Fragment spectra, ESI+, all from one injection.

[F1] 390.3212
71.086,14.29(C5H11+)  81.070,8.60(C6H9+)  113.060,100.00(C6H9O2+)  123.044,16.03(C7H7O2+)  125.096,9.62(C8H13O+)  149.024,45.00  189.113,7.73(C9H17O4+)  277.216,22.16(C18H29O2+)  295.227,10.85(C18H31O3+ (C3H13NO2 lost))  372.253,9.35
Result: Tentative composition C21H44NO5+. Retention time: 258 s.

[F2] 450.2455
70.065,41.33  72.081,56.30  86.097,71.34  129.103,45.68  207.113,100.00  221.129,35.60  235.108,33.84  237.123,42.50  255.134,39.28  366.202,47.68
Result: Fragments with one fitting formula: 129.103 C6H13N2O+, 86.097 C5H12N+, 72.081 C4H10N+, 70.065 C4H8N+. Commonly read as 86.097 (leucine or isoleucine immonium), 70.065 (proline immonium), though other structures fit. No confident formula. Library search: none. Retention time: 130 s.

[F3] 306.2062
69.070,2.41(C5H9+)  86.096,55.42(C5H12N+)  87.100,2.48  95.086,2.52(C7H11+)  123.044,4.62(C7H7O2+)  149.096,8.15(C10H13O+)  150.100,3.24  288.196,3.08(C18H26NO2+ (H2O lost))  289.180,2.93(C18H25O3+ (NH3 lost))  306.206,100.00(precursor)
Result: The ion is C18H28NO3+. This scan alone may not settle the call. Retention time: 252 s.

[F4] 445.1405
70.065,10.43(C4H8N+)  72.081,8.84(C4H10N+)  86.097,100.00(C5H12N+)  132.102,5.44(C6H14NO2+)  142.087,5.56(C7H12NO2+)  245.186,40.28(C12H25N2O3+)  246.189,6.09  261.126,11.02(C11H21N2O3S+)  347.164,44.43(C15H27N2O5S+ (H3PO4 lost))  348.166,7.56
Result: Tentative composition C15H30N2O9PS+. Retention time: 107 s.

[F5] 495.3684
81.070,36.25(C6H9+)  93.070,17.11(C7H9+)  95.086,34.52(C7H11+)  99.080,28.20(C6H11O+)  107.086,22.33(C8H11+)  109.101,20.98(C8H13+)  165.091,100.00(C10H13O2+)  184.074,21.19(C9H12O4+•)  191.107,16.44(C12H15O2+)  205.123,31.64(C13H17O2+)
Result: Ion C29H51O6+, likely [M+H]+ of C29H50O6; structure open. Retention time: 294 s.

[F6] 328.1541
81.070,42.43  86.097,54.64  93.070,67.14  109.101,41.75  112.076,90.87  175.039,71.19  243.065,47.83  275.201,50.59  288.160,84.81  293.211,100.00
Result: Fragments with one fitting formula: 112.076 C6H10NO+, 109.101 C8H13+, 93.070 C7H9+, 86.097 C5H12N+, 81.070 C6H9+. Commonly read as 86.097 (leucine or isoleucine immonium), though other structures fit. No confident formula. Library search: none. Retention time: 273 s.

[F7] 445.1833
73.029,20.47(C3H5O2+)  80.055,14.58  87.044,12.02(C4H7O2+)  89.060,100.00(C4H9O2+)  102.068,13.76  124.081,7.42  133.086,55.81(C6H13O3+)  155.099,6.51  177.112,17.79(C8H17O4+)  445.183,8.36(precursor)
Result: Ion C22H30NaO8+, likely [M+Na]+ of C22H30O8; structure open. Another ion of the same compound would help confirm this. Retention time: 180 s.

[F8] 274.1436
84.081,11.38(C5H10N+)  86.096,19.86(C5H12N+)  112.076,10.69(C6H10NO+)  123.044,14.84(C7H7O2+)  147.044,9.64(C9H7O2+)  152.107,9.68(C9H14NO+)  161.060,12.72(C10H9O2+)  189.055,92.48(C11H9O3+ (C5H11N lost))  190.058,12.51  274.144,100.00(precursor)
Result: [M+H]+ of C16H19NO3; best candidate, uncertain: O=C(C=CC=Cc1ccc(O)c(O)c1)N1CCCCC1. Retention time: 233 s.
Possible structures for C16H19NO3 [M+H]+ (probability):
- 65% O=C(C=CC=Cc1ccc(O)c(O)c1)N1CCCCC1
- 35% not listed

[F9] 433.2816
69.070,11.77(C5H9+)  81.070,6.65(C6H9+)  89.060,13.38  95.085,8.97(C7H11+)  107.086,6.22(C8H11+)  133.086,6.33  137.046,100.00(C5H5N4O+)  138.049,6.74  139.050,6.14  146.060,6.47(C9H8NO+)
Result: Tentative composition C23H37N4O4+. Retention time: 265 s.

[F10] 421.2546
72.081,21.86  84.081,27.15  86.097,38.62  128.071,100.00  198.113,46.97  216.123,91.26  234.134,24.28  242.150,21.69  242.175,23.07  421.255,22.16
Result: Fragments with one fitting formula: 128.071 C6H10NO2+, 86.097 C5H12N+, 84.081 C5H10N+, 72.081 C4H10N+. Commonly read as 86.097 (leucine or isoleucine immonium), 84.081 (lysine or pipecolate immonium), though other structures fit. Ranked ion formulas (unconfirmed): C19H37N2O8+, score 0.43. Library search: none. Retention time: 58 s.

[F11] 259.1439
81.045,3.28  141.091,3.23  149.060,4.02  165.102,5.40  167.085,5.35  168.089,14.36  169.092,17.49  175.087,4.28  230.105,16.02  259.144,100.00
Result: Fragments with one fitting formula: 165.102 C9H13N2O+, 141.091 C8H13O2+, 81.045 C4H5N2+. No confident formula. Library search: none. Retention time: 210 s.

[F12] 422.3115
67.055,19.40(C5H7+)  109.101,33.28(C8H13+)  125.096,26.37(C8H13O+)  155.107,19.19(C9H15O2+)  173.117,33.62(C9H17O3+)  227.128,44.43(C12H19O4+)  229.143,100.00(C12H21O4+)  269.175,28.05  371.258,22.01  387.201,24.13
Result: A weak lead: MG 18:1;O3, C21H40O7, [M+NH4]+. Retention time: 222 s.

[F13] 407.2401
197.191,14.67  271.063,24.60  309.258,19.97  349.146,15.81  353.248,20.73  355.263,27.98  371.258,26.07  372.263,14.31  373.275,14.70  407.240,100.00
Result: No confident formula. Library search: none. Retention time: 291 s.

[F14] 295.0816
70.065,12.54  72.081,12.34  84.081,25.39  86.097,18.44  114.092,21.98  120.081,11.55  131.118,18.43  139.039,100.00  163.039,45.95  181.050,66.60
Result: Neutral losses: C5H8O4 to 163.039. Fragments with one fitting formula: 139.039 C7H7O3+, 131.118 C6H15N2O+, 120.081 C8H10N+, 114.092 C6H12NO+, 86.097 C5H12N+, 84.081 C5H10N+, 72.081 C4H10N+, 70.065 C4H8N+. Commonly read as 86.097 (leucine or isoleucine immonium), 84.081 (lysine or pipecolate immonium), though other structures fit. No confident formula. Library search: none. Retention time: 121 s.

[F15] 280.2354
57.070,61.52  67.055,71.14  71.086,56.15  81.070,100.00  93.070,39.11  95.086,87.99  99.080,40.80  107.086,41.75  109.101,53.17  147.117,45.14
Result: The ion is C18H31O2+. What was isolated is the M+1 isotope of that ion. Retention time: 291 s.

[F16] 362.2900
67.055,28.08(C5H7+)  71.049,100.00(C4H7O+)  81.070,47.51(C6H9+)  155.107,29.42(C9H15O2+)  155.143,52.10(C10H19O+)  173.118,36.82(C9H17O3+)  189.113,27.27(C9H17O4+)  195.138,39.94(C12H19O2+)  227.164,96.09  277.216,35.11(C18H29O2+ (CH11NO3 lost))
Result: A weak lead: FA 19:1;O3, C19H36O5, [M+NH4]+. Retention time: 258 s.

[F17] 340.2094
70.065,26.46(C4H8N+)  73.029,43.33(C3H5O2+)  86.097,51.71(C5H12N+)  87.044,24.84(C4H7O2+)  89.060,100.00(C4H9O2+)  95.049,22.57(C6H7O+)  99.044,28.59(C5H7O2+)  116.071,34.11(C5H10NO2+)  133.086,44.51(C6H13O3+)  322.249,29.74
Result: Tentative composition C16H31NNaO5+. Another ion of the same compound would help confirm this. Retention time: 172 s.

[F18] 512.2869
71.049,36.94(C4H7O+)  99.044,83.59(C5H7O2+)  135.117,55.62(C10H15+)  159.117,66.31(C12H15+)  175.148,88.82(C13H19+)  201.128,84.62(C14H17O+)  247.133,100.00(C15H19O3+)  265.144,67.72(C15H21O4+)  477.249,50.63(C26H37O8+ (H2O + NH3 lost))  495.260,44.34(C26H39O9+ (NH3 lost))
Result: Tentative composition C26H42NO9+. Another ion of the same compound would help confirm this. Retention time: 200 s.

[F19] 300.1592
57.070,36.28(C4H9+)  71.086,38.84(C5H11+)  89.060,77.39  131.050,38.09(C9H7O+)  133.086,37.28  169.065,36.38(C12H9O+)  227.070,97.85(C14H11O3+ (C4H11N lost))  263.200,40.50  281.211,100.00  282.214,32.98
Result: Tentative composition C18H22NO3+. Retention time: 293 s.

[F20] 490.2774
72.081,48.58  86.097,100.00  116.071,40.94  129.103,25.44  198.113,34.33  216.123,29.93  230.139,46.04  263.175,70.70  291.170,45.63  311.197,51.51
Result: Fragments with one fitting formula: 129.103 C6H13N2O+, 116.071 C5H10NO2+, 86.097 C5H12N+, 72.081 C4H10N+. Commonly read as 86.097 (leucine or isoleucine immonium), though other structures fit. No confident formula. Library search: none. Retention time: 122 s.

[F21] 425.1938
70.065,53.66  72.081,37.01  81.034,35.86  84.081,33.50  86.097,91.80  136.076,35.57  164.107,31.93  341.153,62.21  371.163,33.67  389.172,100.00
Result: Neutral losses: 3 H2O to 371.163. Fragments with one fitting formula: 164.107 C10H14NO+, 136.076 C8H10NO+, 86.097 C5H12N+, 84.081 C5H10N+, 81.034 C5H5O+, 72.081 C4H10N+, 70.065 C4H8N+. Commonly read as 136.076 (tyrosine immonium), 86.097 (leucine or isoleucine immonium), 84.081 (lysine or pipecolate immonium), though other structures fit. No confident formula. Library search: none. Retention time: 75 s.

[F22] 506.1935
70.065,32.76(C4H8N+)  72.081,44.75(C4H10N+)  86.097,52.83(C5H12N+)  116.071,19.27(C5H10NO2+)  119.073,18.30(C8H9N+•)  120.081,30.66(C8H10N+)  136.076,33.06(C8H10NO+)  269.128,34.99(C16H17N2O2+)  315.134,100.00(C17H19N2O4+)  316.138,18.91
Result: Ion C27H28N3O7+, likely [M+H]+ of C27H27N3O7; structure open. Retention time: 147 s.

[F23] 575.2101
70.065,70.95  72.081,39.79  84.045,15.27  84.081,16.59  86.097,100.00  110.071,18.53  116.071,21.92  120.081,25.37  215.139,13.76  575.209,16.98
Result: Fragments with one fitting formula: 120.081 C8H10N+, 116.071 C5H10NO2+, 110.071 C5H8N3+, 86.097 C5H12N+, 84.081 C5H10N+, 84.045 C4H6NO+, 72.081 C4H10N+, 70.065 C4H8N+. Commonly read as 120.081 (phenylalanine immonium), 110.071 (histidine immonium), 86.097 (leucine or isoleucine immonium), though other structures fit. No confident formula. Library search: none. Retention time: 167 s.

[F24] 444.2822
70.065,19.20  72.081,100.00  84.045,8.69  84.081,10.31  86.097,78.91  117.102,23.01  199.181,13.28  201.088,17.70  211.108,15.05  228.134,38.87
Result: Fragments with one fitting formula: 117.102 C5H13N2O+, 86.097 C5H12N+, 84.081 C5H10N+, 84.045 C4H6NO+, 72.081 C4H10N+, 70.065 C4H8N+. Commonly read as 86.097 (leucine or isoleucine immonium), 70.065 (proline immonium), though other structures fit. Ranked ion formulas (unconfirmed): C20H38N5O6+, score 0.28. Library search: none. Retention time: 135 s.

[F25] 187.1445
72.081,23.25(C4H10N+)  81.070,25.61(C6H9+)  86.097,67.68(C5H12N+)  114.092,21.68(C6H12NO+ (C3H7NO lost))  123.081,22.27(C8H11O+ (CH8N2O lost))  128.107,49.80(C7H14NO+ (C2H5NO lost))  141.091,29.32(C8H13O2+ (CH6N2 lost))  142.032,100.00  145.134,59.42(C7H17N2O+ (C2H2O lost))  170.064,41.60
Result: Tentative composition C9H19N2O2+. Retention time: 46 s.

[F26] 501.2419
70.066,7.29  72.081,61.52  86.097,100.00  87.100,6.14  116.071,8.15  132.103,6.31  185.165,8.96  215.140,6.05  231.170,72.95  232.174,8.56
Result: Fragments with one fitting formula: 132.103 C6H14NO2+, 116.071 C5H10NO2+, 86.097 C5H12N+, 72.081 C4H10N+, 70.066 C4H8N+. Commonly read as 86.097 (leucine or isoleucine immonium), though other structures fit. Ranked ion formulas (unconfirmed): C27H37N2O5S+, score 0.42. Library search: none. Retention time: 56 s.

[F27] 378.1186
70.065,66.60(C4H8N+)  86.097,99.95(C5H12N+)  116.071,60.35(C5H10NO2+)  120.081,52.00(C8H10N+)  139.039,73.68(C7H7O3+)  181.050,100.00(C9H9O4+)  200.129,45.12  255.065,42.19(C15H11O4+)  301.071,89.45(C16H13O6+ (C2H7NO2 lost))  323.197,90.82
Result: Tentative composition C18H20NO8+. Retention time: 142 s.

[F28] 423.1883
83.061,27.34(C4H7N2+)  84.045,49.15(C4H6NO+)  86.097,40.97(C5H12N+)  120.081,84.08(C8H10N+)  123.044,38.21(C7H7O2+)  139.039,95.02(C7H7O3+)  166.086,100.00(C9H12NO2+)  168.113,32.57(C8H14N3O+)  212.103,39.89(C9H14N3O3+)  240.098,26.10(C10H14N3O4+)
Result: Ion C19H27N4O7+, likely [M+H]+ of C19H26N4O7; structure open. Retention time: 110 s.
Possible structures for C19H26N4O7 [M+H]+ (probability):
- 27% Gln-Glu-Phe, NC(=O)CCC(N)C(=O)NC(CCC(=O)O)C(=O)NC(Cc1ccccc1)C(=O)O
- 10% Glu-Gln-Phe, NC(=O)CCC(NC(=O)C(N)CCC(=O)O)C(=O)NC(Cc1ccccc1)C(=O)O
- 63% not listed

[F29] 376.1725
72.081,46.46(C4H10N+)  84.045,30.32(C4H6NO+)  86.097,100.00(C5H12N+)  102.055,24.73(C4H8NO2+)  132.102,27.61(C6H14NO2+)  181.061,40.21(C8H9N2O3+)  199.071,23.17(C8H11N2O4+)  217.082,91.11(C8H13N2O5+)  217.137,19.95  245.077,51.86(C9H13N2O6+)
Result: Ion C15H26N3O8+, likely [M+H]+ of C15H25N3O8; structure open. Class: Polypeptides. Retention time: 70 s.
Possible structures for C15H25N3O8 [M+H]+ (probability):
- 12% Asp-Glu-Ile, CCC(C)C(NC(=O)C(CCC(=O)O)NC(=O)C(N)CC(=O)O)C(=O)O
- 10% Asp-Glu-Leu, CC(C)CC(NC(=O)C(CCC(=O)O)NC(=O)C(N)CC(=O)O)C(=O)O
- 3% Glu-Asp-Leu, CC(C)CC(NC(=O)C(CC(=O)O)NC(=O)C(N)CCC(=O)O)C(=O)O
- 75% not listed

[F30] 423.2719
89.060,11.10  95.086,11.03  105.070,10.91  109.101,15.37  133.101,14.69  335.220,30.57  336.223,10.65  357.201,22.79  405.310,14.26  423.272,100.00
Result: Fragments with one fitting formula: 133.101 C10H13+, 109.101 C8H13+, 105.070 C8H9+, 95.086 C7H11+, 89.060 C4H9O2+. Commonly read as 89.060 (polyethylene glycol unit), though other structures fit. No confident formula. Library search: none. Retention time: 288 s.

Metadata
Organism: Homo sapiens
Mass spectrometer: Q Exactive
Study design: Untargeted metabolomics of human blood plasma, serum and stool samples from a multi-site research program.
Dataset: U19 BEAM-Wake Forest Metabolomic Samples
Keywords: Serum, Plasma, Fecal
Accession: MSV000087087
